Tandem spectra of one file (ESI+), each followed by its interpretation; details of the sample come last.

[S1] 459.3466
	Mz 441.3401 Int 58
	Mz 205.1229 Int 165 "C13H17O2+"
	Mz 169.0266 Int 70
	Mz 165.0913 Int 999 "C10H13O2+"
	Mz 149.0961 Int 89 "C10H13O+"
	Mz 135.1169 Int 62 "C10H15+"
	Mz 109.1011 Int 163 "C8H13+"
	Mz 107.0856 Int 58 "C8H11+"
	Mz 95.0856 Int 240 "C7H11+"
	Mz 83.0857 Int 71 "C6H11+"
	Mz 81.0700 Int 186 "C6H9+"
	Mz 71.0860 Int 56 "C5H11+"
	Mz 69.0702 Int 184 "C5H9+"
	Mz 57.0703 Int 171 "C4H9+"
-> Ion C29H47O4+, likely [M+H]+ of C29H46O4; structure open. Likely class: Prenol lipids. Retention time: 7.9 min.
Structure candidates for C29H46O4 [M+H]+, most likely first: CC(=CCCC(C)CCCC(C)CCCC1(C)CCc2c(C)c(O)c(C)c(C)c2O1)C(=O)O (in silico) (9%); Cc1c(C)c2c(c(C=O)c1O)CCC(C)(C(=O)CCC(C)CCCC(C)CCCC(C)C)O2 (7%); Cc1c(C)c2c(c(C)c1OCCCCC(=O)O)CCC(C)(C=CCC(C)CCCC(C)C)O2 (4%); not listed (80%)

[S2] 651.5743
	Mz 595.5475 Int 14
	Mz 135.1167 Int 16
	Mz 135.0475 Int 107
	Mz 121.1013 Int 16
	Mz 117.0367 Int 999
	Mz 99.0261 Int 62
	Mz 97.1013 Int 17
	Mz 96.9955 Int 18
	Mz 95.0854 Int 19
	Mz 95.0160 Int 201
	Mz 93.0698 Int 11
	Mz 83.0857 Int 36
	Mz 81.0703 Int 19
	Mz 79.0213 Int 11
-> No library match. Ranked ion formulas (unconfirmed): C41H79O3S+ (100% of fragment height). Retention time: 7.9 min.

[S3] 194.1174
	Mz 194.1175 Int 999 "precursor"
	Mz 175.1482 Int 51
	Mz 148.9768 Int 18
	Mz 135.0441 Int 600 "C8H7O2+ (C3H9N lost)"
	Mz 133.1007 Int 16
	Mz 131.0008 Int 40
	Mz 130.9775 Int 51
	Mz 129.9785 Int 46
	Mz 112.9669 Int 82
	Mz 111.9685 Int 87
	Mz 95.0853 Int 39 "C7H11+ (C4H5NO2 lost)"
	Mz 81.0702 Int 17
	Mz 71.9404 Int 30
	Mz 58.0656 Int 193 "C3H8N+"
-> Ion C11H16NO2+, likely [M]+ of C11H16NO2; structure open. Retention time: 7.9 min.
Structure candidates for C11H16NO2 [M]+, most likely first: (4-carboxyphenyl)methyl-trimethylazanium, C[N+](C)(C)Cc1ccc(C(=O)O)cc1 (49%); not listed (51%)

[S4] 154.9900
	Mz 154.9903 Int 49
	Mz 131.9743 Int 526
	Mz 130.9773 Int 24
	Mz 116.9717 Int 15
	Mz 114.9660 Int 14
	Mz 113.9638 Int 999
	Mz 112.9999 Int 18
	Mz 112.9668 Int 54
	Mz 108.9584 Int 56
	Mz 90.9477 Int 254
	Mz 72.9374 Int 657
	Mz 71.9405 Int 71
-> Likely inorganic or metal-containing ion. Retention time: 7.9 min.

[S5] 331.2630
	Mz 331.2632 Int 999 "precursor"
	Mz 175.1488 Int 109 "C13H19+"
	Mz 161.1327 Int 86 "C12H17+"
	Mz 147.1172 Int 94 "C11H15+"
	Mz 135.1169 Int 100 "C10H15+"
	Mz 133.1014 Int 296 "C10H13+"
	Mz 121.1011 Int 213 "C9H13+"
	Mz 119.0859 Int 231 "C9H11+"
	Mz 109.1014 Int 225 "C8H13+"
	Mz 107.0856 Int 88 "C8H11+"
	Mz 95.0856 Int 322 "C7H11+"
	Mz 93.0702 Int 161 "C7H9+"
	Mz 81.0701 Int 340 "C6H9+"
	Mz 67.0546 Int 217 "C5H7+"
-> Tentatively the lipid FA 22:4;O (C22H36O3, [M+H-H2O]+). Retention time: 7.9 min.

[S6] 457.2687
	Mz 457.2719 Int 999 "precursor"
	Mz 191.0088 Int 160 "C4H9NaO5P+"
	Mz 134.9821 Int 100 "CH5NaO4P+"
	Mz 82.0988 Int 64
	Mz 71.8904 Int 63
-> Best ion formula, uncertain: C22H43NaO6P+. Retention time: 7.9 min.
Structure candidates for C22H43O6P [M+Na]+, most likely first: (4-octadecanoyloxy-3-oxobutyl)phosphonic acid, CCCCCCCCCCCCCCCCCC(=O)OCC(=O)CCP(=O)(O)O (17%); not listed (83%)

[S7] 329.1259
	Mz 329.1253 Int 970 "precursor"
	Mz 245.0316 Int 652 "C9H10ClN2O4+ (C6H12 lost)"
	Mz 231.0172 Int 217 "C8H8ClN2O4+ (C7H14 lost)"
	Mz 189.0058 Int 186 "C6H6ClN2O3+"
	Mz 147.1170 Int 181 "C11H15+"
	Mz 145.1008 Int 170 "C11H13+"
	Mz 135.1172 Int 211 "C10H15+"
	Mz 131.0002 Int 199 "C4H4ClN2O+"
	Mz 121.1013 Int 204 "C9H13+"
	Mz 95.0856 Int 227 "C7H11+"
	Mz 93.0700 Int 192 "C7H9+"
	Mz 81.0702 Int 233 "C6H9+"
	Mz 67.0546 Int 184 "C5H7+"
	Mz 62.0605 Int 999 "C2H8NO+"
-> Best ion formula, uncertain: C15H22ClN2O4+. Retention time: 8.0 min.

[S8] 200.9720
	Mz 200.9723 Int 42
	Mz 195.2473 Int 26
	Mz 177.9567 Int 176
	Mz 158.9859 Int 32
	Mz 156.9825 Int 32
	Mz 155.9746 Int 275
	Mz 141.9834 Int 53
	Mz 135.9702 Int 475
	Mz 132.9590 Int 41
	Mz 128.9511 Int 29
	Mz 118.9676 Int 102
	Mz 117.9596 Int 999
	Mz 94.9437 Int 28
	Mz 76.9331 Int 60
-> Likely inorganic or metal-containing ion. Retention time: 8.0 min.

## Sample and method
Species: Mus musculus
Acquired on: Q Exactive
Run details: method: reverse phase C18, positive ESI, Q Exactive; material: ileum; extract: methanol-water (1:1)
Title: ABX 3D Mouse Plates 1-16
